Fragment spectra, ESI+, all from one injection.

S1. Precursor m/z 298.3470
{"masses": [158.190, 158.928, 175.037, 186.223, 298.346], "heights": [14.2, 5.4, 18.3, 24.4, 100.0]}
Best ion formula, uncertain: C20H44N+. Retention time: 6.6 min.

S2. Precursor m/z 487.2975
{"masses": [263.046, 264.050, 319.111, 320.113, 375.172, 376.177, 377.182, 431.235], "heights": [47.0, 3.9, 73.9, 12.0, 100.0, 22.0, 3.1, 7.6], "annotation": ["", "", "C17H20O4P+", "", "C21H28O4P+", "", "", "C25H36O4P+"]}
Tentatively CC(C)(C)c1cc2c(c(C(C)(C)C)c1)OP(=O)(O)Oc1c(cc(C(C)(C)C)cc1C(C)(C)C)C2 (C29H43O4P, [M+H]+). Class: Organic phosphoric acids and derivatives. Retention time: 7.5 min.
Structure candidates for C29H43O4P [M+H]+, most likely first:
CC(C)(C)c1cc2c(c(C(C)(C)C)c1)OP(=O)(O)Oc1c(cc(C(C)(C)C)cc1C(C)(C)C)C2, p=0.58
not listed, p=0.42

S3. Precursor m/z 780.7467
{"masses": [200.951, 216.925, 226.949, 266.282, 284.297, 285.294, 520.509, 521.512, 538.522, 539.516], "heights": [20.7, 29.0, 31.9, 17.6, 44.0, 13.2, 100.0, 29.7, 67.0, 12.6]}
Best ion formula, uncertain: C49H98NO5+. Retention time: 9.7 min.

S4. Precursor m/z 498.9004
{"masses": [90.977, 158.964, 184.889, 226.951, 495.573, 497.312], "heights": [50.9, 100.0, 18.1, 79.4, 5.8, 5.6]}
Probably not a sample metabolite as such: salt cluster ion, C7H3O10F6Na6+. Retention time: 10.3 min.

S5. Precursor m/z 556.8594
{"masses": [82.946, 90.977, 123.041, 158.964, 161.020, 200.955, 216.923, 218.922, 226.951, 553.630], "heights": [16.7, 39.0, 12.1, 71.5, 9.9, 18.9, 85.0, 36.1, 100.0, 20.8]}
Likely inorganic or metal-containing ion. Retention time: 10.7 min.

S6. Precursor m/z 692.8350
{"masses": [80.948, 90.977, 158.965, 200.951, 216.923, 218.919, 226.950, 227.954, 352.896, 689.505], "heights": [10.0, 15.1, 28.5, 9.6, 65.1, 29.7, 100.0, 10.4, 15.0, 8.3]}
Likely inorganic or metal-containing ion. Retention time: 11.0 min.

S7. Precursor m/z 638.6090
{"masses": [158.964, 200.954, 216.922, 226.951, 243.939, 283.263, 284.267, 311.294, 312.301, 638.607], "heights": [8.4, 10.5, 12.2, 25.6, 6.4, 100.0, 21.6, 98.9, 10.5, 35.8], "annotation": ["", "", "", "", "", "C18H35O2+", "", "C20H39O2+", "", "precursor"]}
Best ion formula, uncertain: C40H80NO4+. Retention time: 12.0 min.

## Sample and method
Instrument: maXis
Method: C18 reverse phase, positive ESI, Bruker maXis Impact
Run type: blank
Data set: SEED - Mouse Fecal Samples
